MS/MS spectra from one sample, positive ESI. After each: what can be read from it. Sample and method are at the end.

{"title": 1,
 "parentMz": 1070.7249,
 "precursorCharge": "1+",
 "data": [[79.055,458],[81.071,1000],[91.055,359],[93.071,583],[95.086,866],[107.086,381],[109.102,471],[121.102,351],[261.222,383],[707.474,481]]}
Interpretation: By mass alone: 121.102 C9H13+, 109.102 C8H13+, 107.086 C8H11+, 95.086 C7H11+, 93.071 C7H9+, 91.055 C7H7+, 81.071 C6H9+, 79.055 C6H7+. No confident formula. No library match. Retention 14.2 min.

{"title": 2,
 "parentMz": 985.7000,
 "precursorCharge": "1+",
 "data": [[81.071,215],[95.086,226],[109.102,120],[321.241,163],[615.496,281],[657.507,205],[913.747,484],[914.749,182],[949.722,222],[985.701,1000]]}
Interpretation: By mass alone: 109.102 C8H13+, 95.086 C7H11+, 81.071 C6H9+. No confident formula. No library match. Retention 14.2 min.

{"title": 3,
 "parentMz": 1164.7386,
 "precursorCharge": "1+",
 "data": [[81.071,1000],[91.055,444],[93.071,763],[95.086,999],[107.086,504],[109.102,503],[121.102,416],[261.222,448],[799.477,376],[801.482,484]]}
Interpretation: By mass alone: 121.102 C9H13+, 109.102 C8H13+, 107.086 C8H11+, 95.086 C7H11+, 93.071 C7H9+, 91.055 C7H7+, 81.071 C6H9+. No confident formula. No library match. Retention 14.0 min.

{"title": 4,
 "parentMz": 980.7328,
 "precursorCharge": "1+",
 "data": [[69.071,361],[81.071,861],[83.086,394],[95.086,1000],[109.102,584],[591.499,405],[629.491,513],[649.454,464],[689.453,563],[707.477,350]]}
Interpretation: By mass alone: 109.102 C8H13+, 95.086 C7H11+, 83.086 C6H11+, 81.071 C6H9+, 69.071 C5H9+. No confident formula. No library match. Retention 14.0 min.

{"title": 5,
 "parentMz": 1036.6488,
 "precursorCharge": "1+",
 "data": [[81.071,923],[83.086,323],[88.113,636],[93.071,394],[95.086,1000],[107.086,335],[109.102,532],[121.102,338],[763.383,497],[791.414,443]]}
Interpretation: By mass alone: 121.102 C9H13+, 109.102 C8H13+, 107.086 C8H11+, 95.086 C7H11+, 93.071 C7H9+, 88.113 C5H14N+, 83.086 C6H11+, 81.071 C6H9+. No confident formula. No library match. Retention 14.2 min.

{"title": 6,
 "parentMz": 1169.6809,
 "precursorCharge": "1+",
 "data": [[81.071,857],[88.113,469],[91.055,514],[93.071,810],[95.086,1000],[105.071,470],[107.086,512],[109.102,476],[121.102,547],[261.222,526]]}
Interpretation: By mass alone: 121.102 C9H13+, 109.102 C8H13+, 107.086 C8H11+, 105.071 C8H9+, 95.086 C7H11+, 93.071 C7H9+, 91.055 C7H7+, 88.113 C5H14N+, 81.071 C6H9+. No confident formula. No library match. Retention 14.1 min.

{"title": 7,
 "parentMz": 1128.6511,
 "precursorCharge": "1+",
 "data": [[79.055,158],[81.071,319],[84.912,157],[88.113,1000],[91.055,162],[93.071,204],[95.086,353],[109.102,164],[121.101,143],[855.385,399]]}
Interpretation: By mass alone: 121.101 C9H13+, 109.102 C8H13+, 95.086 C7H11+, 93.071 C7H9+, 91.055 C7H7+, 88.113 C5H14N+, 81.071 C6H9+, 79.055 C6H7+. No confident formula. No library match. Retention 14.2 min.

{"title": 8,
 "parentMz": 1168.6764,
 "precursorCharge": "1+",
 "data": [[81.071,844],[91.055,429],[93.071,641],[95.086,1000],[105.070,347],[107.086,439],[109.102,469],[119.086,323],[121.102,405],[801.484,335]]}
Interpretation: By mass alone: 121.102 C9H13+, 119.086 C9H11+, 109.102 C8H13+, 107.086 C8H11+, 105.070 C8H9+, 95.086 C7H11+, 93.071 C7H9+, 91.055 C7H7+, 81.071 C6H9+. No confident formula. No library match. Retention 14.2 min.

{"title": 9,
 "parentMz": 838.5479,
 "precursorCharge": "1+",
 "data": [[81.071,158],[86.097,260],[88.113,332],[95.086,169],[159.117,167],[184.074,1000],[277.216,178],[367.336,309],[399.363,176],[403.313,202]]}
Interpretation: By mass alone: 95.086 C7H11+, 88.113 C5H14N+, 86.097 C5H12N+, 81.071 C6H9+. No confident formula. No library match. Retention 14.1 min.

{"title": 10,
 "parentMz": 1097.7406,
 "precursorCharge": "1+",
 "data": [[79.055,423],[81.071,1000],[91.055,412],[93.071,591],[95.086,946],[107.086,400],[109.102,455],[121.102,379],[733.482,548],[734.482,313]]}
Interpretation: By mass alone: 121.102 C9H13+, 109.102 C8H13+, 107.086 C8H11+, 95.086 C7H11+, 93.071 C7H9+, 91.055 C7H7+, 81.071 C6H9+, 79.055 C6H7+. No confident formula. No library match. Retention 14.0 min.

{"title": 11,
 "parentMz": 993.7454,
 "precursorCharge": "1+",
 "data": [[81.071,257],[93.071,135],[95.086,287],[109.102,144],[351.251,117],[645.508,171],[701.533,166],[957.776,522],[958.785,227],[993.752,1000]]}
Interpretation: Neutral losses: HCl to 957.776. By mass alone: 109.102 C8H13+, 95.086 C7H11+, 93.071 C7H9+, 81.071 C6H9+. No confident formula. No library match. Retention 14.0 min.

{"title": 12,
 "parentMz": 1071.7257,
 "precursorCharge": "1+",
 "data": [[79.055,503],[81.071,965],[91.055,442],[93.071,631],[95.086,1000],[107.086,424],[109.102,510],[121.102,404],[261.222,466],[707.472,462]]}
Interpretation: By mass alone: 121.102 C9H13+, 109.102 C8H13+, 107.086 C8H11+, 95.086 C7H11+, 93.071 C7H9+, 91.055 C7H7+, 81.071 C6H9+, 79.055 C6H7+. No confident formula. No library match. Retention 14.0 min.

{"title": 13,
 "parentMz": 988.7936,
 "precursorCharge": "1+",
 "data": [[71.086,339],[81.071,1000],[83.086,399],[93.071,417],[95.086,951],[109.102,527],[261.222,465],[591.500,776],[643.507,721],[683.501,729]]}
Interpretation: By mass alone: 109.102 C8H13+, 95.086 C7H11+, 93.071 C7H9+, 83.086 C6H11+, 81.071 C6H9+, 71.086 C5H11+. No confident formula. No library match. Retention 14.0 min.

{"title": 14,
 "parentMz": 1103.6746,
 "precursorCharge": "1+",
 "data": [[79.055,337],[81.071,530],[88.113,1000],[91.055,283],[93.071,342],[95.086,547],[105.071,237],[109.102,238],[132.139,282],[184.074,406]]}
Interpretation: By mass alone: 132.139 C7H18NO+, 109.102 C8H13+, 105.071 C8H9+, 95.086 C7H11+, 93.071 C7H9+, 91.055 C7H7+, 88.113 C5H14N+, 81.071 C6H9+, 79.055 C6H7+. No confident formula. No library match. Retention 14.0 min.

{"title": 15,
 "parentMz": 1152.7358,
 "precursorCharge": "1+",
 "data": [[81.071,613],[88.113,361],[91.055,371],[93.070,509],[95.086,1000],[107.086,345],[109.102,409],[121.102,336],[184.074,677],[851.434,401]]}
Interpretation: By mass alone: 121.102 C9H13+, 109.102 C8H13+, 107.086 C8H11+, 95.086 C7H11+, 93.070 C7H9+, 91.055 C7H7+, 88.113 C5H14N+, 81.071 C6H9+. No confident formula. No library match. Retention 14.1 min.

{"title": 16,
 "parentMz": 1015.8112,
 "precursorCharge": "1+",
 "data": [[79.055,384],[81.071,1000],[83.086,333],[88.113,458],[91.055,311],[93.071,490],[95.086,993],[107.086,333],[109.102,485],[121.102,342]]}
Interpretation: By mass alone: 121.102 C9H13+, 109.102 C8H13+, 107.086 C8H11+, 95.086 C7H11+, 93.071 C7H9+, 91.055 C7H7+, 88.113 C5H14N+, 83.086 C6H11+, 81.071 C6H9+, 79.055 C6H7+. No confident formula. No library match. Retention 14.1 min.

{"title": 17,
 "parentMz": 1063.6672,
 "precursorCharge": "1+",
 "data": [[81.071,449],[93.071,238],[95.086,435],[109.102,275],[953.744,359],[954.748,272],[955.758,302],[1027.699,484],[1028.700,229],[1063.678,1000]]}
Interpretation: Neutral losses: HCl to 1027.699. By mass alone: 109.102 C8H13+, 95.086 C7H11+, 93.071 C7H9+, 81.071 C6H9+. No confident formula. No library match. Retention 13.9 min.

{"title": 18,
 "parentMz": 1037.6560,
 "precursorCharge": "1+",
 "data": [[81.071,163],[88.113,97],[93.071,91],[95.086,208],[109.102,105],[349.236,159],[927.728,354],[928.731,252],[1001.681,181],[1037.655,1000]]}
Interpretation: Neutral losses: HCl to 1001.681. By mass alone: 109.102 C8H13+, 95.086 C7H11+, 93.071 C7H9+, 88.113 C5H14N+, 81.071 C6H9+. No confident formula. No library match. Retention 14.0 min.

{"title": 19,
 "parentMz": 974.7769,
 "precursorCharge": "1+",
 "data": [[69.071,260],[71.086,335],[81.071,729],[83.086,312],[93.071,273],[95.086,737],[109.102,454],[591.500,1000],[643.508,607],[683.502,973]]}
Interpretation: By mass alone: 109.102 C8H13+, 95.086 C7H11+, 93.071 C7H9+, 83.086 C6H11+, 81.071 C6H9+, 71.086 C5H11+, 69.071 C5H9+. No confident formula. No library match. Retention 14.0 min.

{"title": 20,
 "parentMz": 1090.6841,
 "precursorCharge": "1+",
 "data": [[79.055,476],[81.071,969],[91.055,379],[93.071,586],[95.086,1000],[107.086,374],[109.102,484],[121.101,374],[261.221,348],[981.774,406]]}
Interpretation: By mass alone: 121.101 C9H13+, 109.102 C8H13+, 107.086 C8H11+, 95.086 C7H11+, 93.071 C7H9+, 91.055 C7H7+, 81.071 C6H9+, 79.055 C6H7+. No confident formula. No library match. Retention 13.9 min.

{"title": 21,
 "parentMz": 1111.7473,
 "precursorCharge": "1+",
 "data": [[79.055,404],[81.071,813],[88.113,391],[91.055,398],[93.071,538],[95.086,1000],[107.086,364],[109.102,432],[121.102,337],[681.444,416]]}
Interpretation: By mass alone: 121.102 C9H13+, 109.102 C8H13+, 107.086 C8H11+, 95.086 C7H11+, 93.071 C7H9+, 91.055 C7H7+, 88.113 C5H14N+, 81.071 C6H9+, 79.055 C6H7+. No confident formula. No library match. Retention 14.1 min.

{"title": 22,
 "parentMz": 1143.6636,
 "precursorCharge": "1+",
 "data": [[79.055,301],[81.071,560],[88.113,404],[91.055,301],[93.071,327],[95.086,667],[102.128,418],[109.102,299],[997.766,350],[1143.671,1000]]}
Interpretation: By mass alone: 109.102 C8H13+, 102.128 C6H16N+, 95.086 C7H11+, 93.071 C7H9+, 91.055 C7H7+, 88.113 C5H14N+, 81.071 C6H9+, 79.055 C6H7+. No confident formula. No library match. Retention 14.0 min.

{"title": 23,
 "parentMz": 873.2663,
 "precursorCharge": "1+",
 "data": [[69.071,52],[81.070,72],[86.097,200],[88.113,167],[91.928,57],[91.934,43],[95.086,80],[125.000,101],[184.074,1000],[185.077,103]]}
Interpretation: By mass alone: 95.086 C7H11+, 88.113 C5H14N+, 86.097 C5H12N+, 81.070 C6H9+, 69.071 C5H9+. No confident formula. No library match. Retention 14.2 min.

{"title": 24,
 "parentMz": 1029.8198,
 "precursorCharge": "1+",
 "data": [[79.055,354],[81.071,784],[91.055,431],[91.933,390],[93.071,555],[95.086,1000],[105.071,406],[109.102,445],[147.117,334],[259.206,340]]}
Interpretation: By mass alone: 109.102 C8H13+, 105.071 C8H9+, 95.086 C7H11+, 93.071 C7H9+, 91.055 C7H7+, 81.071 C6H9+, 79.055 C6H7+. No confident formula. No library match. Retention 14.2 min.

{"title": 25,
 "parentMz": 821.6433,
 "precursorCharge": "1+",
 "data": [[59.061,682,"C2H7N2+"],[86.097,155,"C5H12N+"],[95.086,41,"C7H11+"],[125.000,76],[184.074,1000],[367.336,53],[638.566,61]]}
Interpretation: Best ion formula, uncertain: C46H91N2NaO6P+. This scan alone may not settle the call. Retention 14.2 min.

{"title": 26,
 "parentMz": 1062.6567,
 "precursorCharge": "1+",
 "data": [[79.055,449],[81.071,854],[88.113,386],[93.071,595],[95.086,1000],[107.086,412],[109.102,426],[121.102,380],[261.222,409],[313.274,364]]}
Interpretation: By mass alone: 121.102 C9H13+, 109.102 C8H13+, 107.086 C8H11+, 95.086 C7H11+, 93.071 C7H9+, 88.113 C5H14N+, 81.071 C6H9+, 79.055 C6H7+. No confident formula. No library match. Retention 14.1 min.

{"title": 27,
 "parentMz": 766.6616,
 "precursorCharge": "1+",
 "data": [[81.071,71,"C6H9+"],[82.066,68,"C5H8N+"],[95.086,62,"C7H11+"],[184.074,71],[252.269,85,"C17H34N+"],[264.269,1000,"C18H34N+"],[265.272,110],[282.280,74,"C18H36NO+"],[586.594,78,"C40H76NO+"],[766.660,244,"C46H88NO7+ (precursor)"]]}
Interpretation: Probably HexCer 40:1;O2, C46H89NO8, as [M+H-H2O]+. Retention 14.1 min.

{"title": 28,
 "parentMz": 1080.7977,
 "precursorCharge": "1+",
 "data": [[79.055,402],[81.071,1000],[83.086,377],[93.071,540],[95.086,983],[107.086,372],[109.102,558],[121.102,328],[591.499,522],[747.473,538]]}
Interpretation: By mass alone: 121.102 C9H13+, 109.102 C8H13+, 107.086 C8H11+, 95.086 C7H11+, 93.071 C7H9+, 83.086 C6H11+, 81.071 C6H9+, 79.055 C6H7+. No confident formula. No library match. Retention 14.0 min.

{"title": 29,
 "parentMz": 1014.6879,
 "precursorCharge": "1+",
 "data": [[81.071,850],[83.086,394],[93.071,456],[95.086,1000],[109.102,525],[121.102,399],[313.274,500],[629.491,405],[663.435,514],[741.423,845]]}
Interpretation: By mass alone: 121.102 C9H13+, 109.102 C8H13+, 95.086 C7H11+, 93.071 C7H9+, 83.086 C6H11+, 81.071 C6H9+. No confident formula. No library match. Retention 14.2 min.

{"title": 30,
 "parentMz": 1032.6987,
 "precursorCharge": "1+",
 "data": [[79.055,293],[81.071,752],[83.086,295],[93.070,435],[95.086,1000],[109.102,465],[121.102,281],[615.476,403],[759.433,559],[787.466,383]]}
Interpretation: By mass alone: 121.102 C9H13+, 109.102 C8H13+, 95.086 C7H11+, 93.070 C7H9+, 83.086 C6H11+, 81.071 C6H9+, 79.055 C6H7+. No confident formula. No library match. Retention 14.0 min.

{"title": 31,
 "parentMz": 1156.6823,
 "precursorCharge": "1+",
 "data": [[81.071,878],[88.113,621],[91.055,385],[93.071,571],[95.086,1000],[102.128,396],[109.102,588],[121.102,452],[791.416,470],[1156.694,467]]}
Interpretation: By mass alone: 121.102 C9H13+, 109.102 C8H13+, 102.128 C6H16N+, 95.086 C7H11+, 93.071 C7H9+, 91.055 C7H7+, 88.113 C5H14N+, 81.071 C6H9+. No confident formula. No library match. Retention 14.1 min.

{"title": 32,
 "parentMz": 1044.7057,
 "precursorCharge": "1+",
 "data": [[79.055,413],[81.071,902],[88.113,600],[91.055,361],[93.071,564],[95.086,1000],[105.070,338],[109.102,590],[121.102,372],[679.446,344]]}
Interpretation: By mass alone: 121.102 C9H13+, 109.102 C8H13+, 105.070 C8H9+, 95.086 C7H11+, 93.071 C7H9+, 91.055 C7H7+, 88.113 C5H14N+, 81.071 C6H9+, 79.055 C6H7+. No confident formula. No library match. Retention 14.1 min.

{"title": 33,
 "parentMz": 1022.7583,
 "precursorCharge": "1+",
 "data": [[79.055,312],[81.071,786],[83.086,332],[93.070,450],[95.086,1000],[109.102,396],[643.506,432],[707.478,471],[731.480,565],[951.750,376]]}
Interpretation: By mass alone: 109.102 C8H13+, 95.086 C7H11+, 93.070 C7H9+, 83.086 C6H11+, 81.071 C6H9+, 79.055 C6H7+. No confident formula. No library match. Retention 14.1 min.

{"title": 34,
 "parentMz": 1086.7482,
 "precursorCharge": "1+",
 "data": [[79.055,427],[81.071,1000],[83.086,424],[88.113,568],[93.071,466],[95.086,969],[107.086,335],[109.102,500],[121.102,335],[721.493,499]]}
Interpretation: By mass alone: 121.102 C9H13+, 109.102 C8H13+, 107.086 C8H11+, 95.086 C7H11+, 93.071 C7H9+, 88.113 C5H14N+, 83.086 C6H11+, 81.071 C6H9+, 79.055 C6H7+. No confident formula. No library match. Retention 14.1 min.

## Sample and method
Source: Homo sapiens
Instrument: Q-Exactive
Preparation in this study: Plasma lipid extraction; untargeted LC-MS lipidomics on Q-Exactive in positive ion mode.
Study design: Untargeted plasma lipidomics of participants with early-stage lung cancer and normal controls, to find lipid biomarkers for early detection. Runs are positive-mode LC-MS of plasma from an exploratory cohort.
Clinical group: early-stage lung cancer
Method: positive mode LC-MS, Q-Exactive
Material: plasma
Project: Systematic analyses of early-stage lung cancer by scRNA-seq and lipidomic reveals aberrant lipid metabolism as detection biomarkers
